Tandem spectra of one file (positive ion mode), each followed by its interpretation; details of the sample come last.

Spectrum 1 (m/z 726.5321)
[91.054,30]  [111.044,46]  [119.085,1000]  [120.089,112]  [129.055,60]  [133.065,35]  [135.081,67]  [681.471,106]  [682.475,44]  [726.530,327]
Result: Precursor loses C2H7N to 681.471. Fragments with one fitting formula: 129.055 C6H9O3+, 119.085 C9H11+. Eluted at 20.1 min.

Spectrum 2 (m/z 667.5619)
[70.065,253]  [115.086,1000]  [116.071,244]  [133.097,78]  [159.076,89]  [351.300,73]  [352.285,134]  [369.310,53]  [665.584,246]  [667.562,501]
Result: C39H75N2O6+; most likely C39H74N2O6 as [M+H]+. No structure assigned. Estimated probability 0.86. Eluted at 21.1 min.
Assigned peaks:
  70.065 C4H8N+
  115.086 C5H11N2O+
  116.071 C5H10NO2+
  133.097 C5H13N2O2+
  159.076 C6H11N2O3+
  351.300 C21H39N2O2+
  352.285 C21H38NO3+
  369.310 C21H41N2O3+
  667.562 C39H75N2O6+ (precursor)
Ranked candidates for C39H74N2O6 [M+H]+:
  CCCCCCC=CCCCCCCCC(O)CC(=O)OC(CCCCCCCCCCCCC)CC(=O)NC(CCCN)C(=O)O (in silico) (0.11)
  something else (0.89)

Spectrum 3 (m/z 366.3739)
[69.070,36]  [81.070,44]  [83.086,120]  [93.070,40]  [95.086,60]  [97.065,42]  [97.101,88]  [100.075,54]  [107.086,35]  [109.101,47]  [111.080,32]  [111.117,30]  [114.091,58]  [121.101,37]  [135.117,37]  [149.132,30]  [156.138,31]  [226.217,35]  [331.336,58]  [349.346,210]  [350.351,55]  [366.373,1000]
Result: C24H48NO+; most likely C24H47NO as [M+H]+. No structure assigned. Estimated probability 0.91. Eluted at 19.1 min.
Assigned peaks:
  69.070 C5H9+
  81.070 C6H9+
  83.086 C6H11+
  93.070 C7H9+
  95.086 C7H11+
  97.065 C6H9O+
  97.101 C7H13+
  100.075 C5H10NO+
  107.086 C8H11+
  109.101 C8H13+
  111.080 C7H11O+
  111.117 C8H15+
  114.091 C6H12NO+
  121.101 C9H13+
  135.117 C10H15+
  149.132 C11H17+
  156.138 C9H18NO+
  331.336 C24H43+ loss of H2O + NH3
  349.346 C24H45O+ loss of NH3
  366.373 C24H48NO+ (precursor)

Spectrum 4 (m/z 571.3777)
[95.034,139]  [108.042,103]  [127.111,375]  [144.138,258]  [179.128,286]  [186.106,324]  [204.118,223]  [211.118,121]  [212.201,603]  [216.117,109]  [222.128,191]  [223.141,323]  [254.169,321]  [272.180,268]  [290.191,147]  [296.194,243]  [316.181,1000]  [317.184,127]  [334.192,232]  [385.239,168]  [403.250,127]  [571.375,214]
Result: Fragments with one fitting formula: 144.138 C8H18NO+, 127.111 C8H15O+. Eluted at 16.8 min.

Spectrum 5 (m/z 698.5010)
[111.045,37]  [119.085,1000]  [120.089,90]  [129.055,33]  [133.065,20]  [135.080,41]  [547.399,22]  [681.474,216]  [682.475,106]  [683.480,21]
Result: C42H68NO7+; most likely C42H64O7 as [M+NH4]+. No structure assigned. Estimated probability 0.72. Eluted at 20.1 min.
Assigned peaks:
  119.085 C9H11+
  135.080 C9H11O+
  681.474 C42H65O7+ loss of NH3
Ranked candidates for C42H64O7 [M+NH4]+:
  CCCCCCCCCCCCCCCCCC(=O)OCC(O)C1OC(c2ccc(C)c(C)c2)OC2COC(c3ccc(C)c(C)c3)OC21 (0.33)
  something else (0.67)

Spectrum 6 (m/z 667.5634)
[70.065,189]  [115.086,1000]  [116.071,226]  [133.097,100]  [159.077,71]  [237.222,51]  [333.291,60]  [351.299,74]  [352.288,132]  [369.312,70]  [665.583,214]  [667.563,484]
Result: C39H75N2O6+; most likely C39H74N2O6 as [M+H]+. No structure assigned. Estimated probability 0.87. Eluted at 20.6 min.
Assigned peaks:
  70.065 C4H8N+
  115.086 C5H11N2O+
  116.071 C5H10NO2+
  133.097 C5H13N2O2+
  159.077 C6H11N2O3+
  237.222 C16H29O+
  351.299 C21H39N2O2+
  352.288 C24H36N2+•
  369.312 C21H41N2O3+
  667.563 C39H75N2O6+ (precursor)
Ranked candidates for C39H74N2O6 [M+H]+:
  CCCCCCC=CCCCCCCCC(O)CC(=O)OC(CCCCCCCCCCCCC)CC(=O)NC(CCCN)C(=O)O (in silico) (0.11)
  something else (0.89)

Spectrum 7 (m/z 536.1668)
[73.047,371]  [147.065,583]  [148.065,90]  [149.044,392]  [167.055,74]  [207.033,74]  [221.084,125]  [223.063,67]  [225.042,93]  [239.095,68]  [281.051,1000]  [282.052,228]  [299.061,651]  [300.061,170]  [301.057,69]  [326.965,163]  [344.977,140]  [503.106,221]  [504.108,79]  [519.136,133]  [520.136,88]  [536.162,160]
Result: Fragments with one fitting formula: 149.044 C5H9O5+, 147.065 C6H11O4+. Eluted at 20.5 min.

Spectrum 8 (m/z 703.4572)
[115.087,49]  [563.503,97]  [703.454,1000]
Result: Ion formula probably C42H64NaO7+. This ion alone may not settle the call. Eluted at 19.9 min.

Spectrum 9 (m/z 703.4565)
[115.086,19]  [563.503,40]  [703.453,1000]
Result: Ion formula probably C42H64NaO7+. This scan alone may not settle the call. Eluted at 20.2 min.

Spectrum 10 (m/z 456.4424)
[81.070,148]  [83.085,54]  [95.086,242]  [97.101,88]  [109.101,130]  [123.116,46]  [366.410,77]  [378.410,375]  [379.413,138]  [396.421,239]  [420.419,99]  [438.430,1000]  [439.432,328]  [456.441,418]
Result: Probably Cer 28:0;O2, C28H57NO3, as [M+H]+. Estimated probability 0.85. Eluted at 19.2 min.
Assigned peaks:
  81.070 C6H9+
  83.085 C6H11+
  95.086 C7H11+
  97.101 C7H13+
  109.101 C8H13+
  123.116 C9H15+
  366.410 C25H52N+ loss of C3H6O3
  378.410 C26H52N+ loss of C2H6O3
  420.419 C28H54NO+ loss of 2 H2O
  438.430 C28H56NO2+ loss of H2O
  456.441 C28H58NO3+ (precursor)

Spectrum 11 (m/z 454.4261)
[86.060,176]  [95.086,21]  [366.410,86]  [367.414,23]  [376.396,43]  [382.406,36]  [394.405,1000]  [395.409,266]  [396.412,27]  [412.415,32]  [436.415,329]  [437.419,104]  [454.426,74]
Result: C28H56NO3+; most likely C28H55NO3 as [M+H]+. No structure assigned. Estimated probability 0.89. Eluted at 19.7 min.
Assigned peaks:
  86.060 C4H8NO+
  366.410 C25H52N+ loss of C3H4O3
  394.405 C26H52NO+ loss of C2H4O2
  436.415 C28H54NO2+ loss of H2O
  454.426 C28H56NO3+ (precursor)
Ranked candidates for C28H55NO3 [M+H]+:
  CCCCCCCCCCCCCCCCCCCCCCCC(=O)C(CO)NC(C)=O (in silico) (0.12)
  something else (0.88)

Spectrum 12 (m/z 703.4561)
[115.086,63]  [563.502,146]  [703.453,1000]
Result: Ion formula probably C42H64NaO7+. This scan alone may not settle the call. Eluted at 19.9 min.

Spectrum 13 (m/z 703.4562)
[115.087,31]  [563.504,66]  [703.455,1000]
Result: Ion formula probably C42H64NaO7+. This ion alone may not settle the call. Eluted at 19.9 min.

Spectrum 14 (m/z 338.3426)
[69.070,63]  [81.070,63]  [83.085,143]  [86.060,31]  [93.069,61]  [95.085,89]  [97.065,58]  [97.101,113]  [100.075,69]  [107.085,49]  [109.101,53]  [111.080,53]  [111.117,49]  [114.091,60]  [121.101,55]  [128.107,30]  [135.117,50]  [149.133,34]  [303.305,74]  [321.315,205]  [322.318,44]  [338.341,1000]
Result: C22H44NO+; most likely C22H43NO as [M+H]+. No structure assigned. Class: Fatty Acyls. Estimated probability 0.96. Eluted at 17.8 min.
Assigned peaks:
  69.070 C5H9+
  81.070 C6H9+
  83.085 C6H11+
  86.060 C4H8NO+
  93.069 C7H9+
  95.085 C7H11+
  97.065 C6H9O+
  97.101 C7H13+
  100.075 C5H10NO+
  107.085 C8H11+
  109.101 C8H13+
  111.080 C7H11O+
  111.117 C8H15+
  114.091 C6H12NO+
  121.101 C9H13+
  128.107 C7H14NO+
  135.117 C10H15+
  149.133 C11H17+
  303.305 C22H39+ loss of H2O + NH3
  321.315 C22H41O+ loss of NH3
  338.341 C22H44NO+ (precursor)

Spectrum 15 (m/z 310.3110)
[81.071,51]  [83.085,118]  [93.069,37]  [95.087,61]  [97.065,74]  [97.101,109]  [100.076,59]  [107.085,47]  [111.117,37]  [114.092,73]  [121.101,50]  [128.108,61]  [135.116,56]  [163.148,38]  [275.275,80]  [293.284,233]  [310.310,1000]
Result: C20H40NO+; most likely C20H39NO as [M+H]+. No structure assigned. Estimated probability 0.81. Eluted at 16.3 min.
Assigned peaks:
  83.085 C6H11+
  93.069 C7H9+
  97.065 C6H9O+
  97.101 C7H13+
  100.076 C5H10NO+
  107.085 C8H11+
  111.117 C8H15+
  114.092 C6H12NO+
  121.101 C9H13+
  128.108 C7H14NO+
  135.116 C10H15+
  163.148 C12H19+
  293.284 C20H37O+ loss of NH3
  310.310 C20H40NO+ (precursor)

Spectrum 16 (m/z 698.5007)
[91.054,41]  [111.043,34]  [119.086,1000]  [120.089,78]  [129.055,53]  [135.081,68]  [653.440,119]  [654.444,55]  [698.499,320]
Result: Ion formula probably C42H68NO7+. This scan alone may not settle the call. Estimated probability 0.71. Eluted at 19.4 min.
Assigned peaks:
  91.054 C7H7+
  119.086 C9H11+
  129.055 C6H9O3+
  135.081 C9H11O+
  653.440 C40H61O7+ loss of C2H7N
  698.499 C42H68NO7+ (precursor)
Ranked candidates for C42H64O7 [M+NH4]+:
  CCCCCCCCCCCCCCCCCC(=O)OCC(O)C1OC(c2ccc(C)c(C)c2)OC2COC(c3ccc(C)c(C)c3)OC21 (0.21)
  something else (0.79)

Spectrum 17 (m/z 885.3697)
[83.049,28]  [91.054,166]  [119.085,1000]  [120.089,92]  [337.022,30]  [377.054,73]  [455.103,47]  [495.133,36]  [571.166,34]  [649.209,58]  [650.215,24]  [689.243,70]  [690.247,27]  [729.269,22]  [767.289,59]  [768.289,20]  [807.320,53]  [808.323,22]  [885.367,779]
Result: Tentatively CC(C)(c1ccccc1)c1ccc(OP2(=O)OCC3(CO2)COP(=O)(Oc2ccc(C(C)(C)c4ccccc4)cc2C(C)(C)c2ccccc2)OC3)c(C(C)(C)c2ccccc2)c1 (C53H58O8P2, [M+H]+). This scan alone may not settle the call. Estimated probability 0.52. Eluted at 17.9 min.
Assigned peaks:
  91.054 C7H7+
  119.085 C9H11+
  377.054 C14H19O8P2+
  649.209 C35H39O8P2+
  807.320 C47H53O8P2+ loss of C6H6
  885.367 C53H59O8P2+ (precursor)
Ranked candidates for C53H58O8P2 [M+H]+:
  CC(C)(c1ccccc1)c1ccc(OP2(=O)OCC3(CO2)COP(=O)(Oc2ccc(C(C)(C)c4ccccc4)cc2C(C)(C)c2ccccc2)OC3)c(C(C)(C)c2ccccc2)c1 (0.52)
  something else (0.48)

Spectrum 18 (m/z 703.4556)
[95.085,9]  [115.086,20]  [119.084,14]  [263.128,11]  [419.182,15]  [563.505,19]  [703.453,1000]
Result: Ion formula probably C42H64NaO7+. This scan alone may not settle the call. Eluted at 20.1 min.

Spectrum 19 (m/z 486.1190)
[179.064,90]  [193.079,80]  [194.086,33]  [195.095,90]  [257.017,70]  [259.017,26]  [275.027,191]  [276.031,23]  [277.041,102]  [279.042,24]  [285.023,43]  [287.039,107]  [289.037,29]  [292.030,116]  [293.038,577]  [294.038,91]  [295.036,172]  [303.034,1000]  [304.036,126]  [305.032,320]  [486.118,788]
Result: Formula candidates: C19H24N3O10S+, score 0.24. Eluted at 18.2 min.

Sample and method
Organism: Burkholderia
MS platform: impact
Medium: LB
Strain: Burkholderia cenocepacia K56-2
Genotype: wild type
Extract: solid-phase extraction
Study: Burkholderia trimethoprim LB
Tags: Burkholderia, Trimethoprim
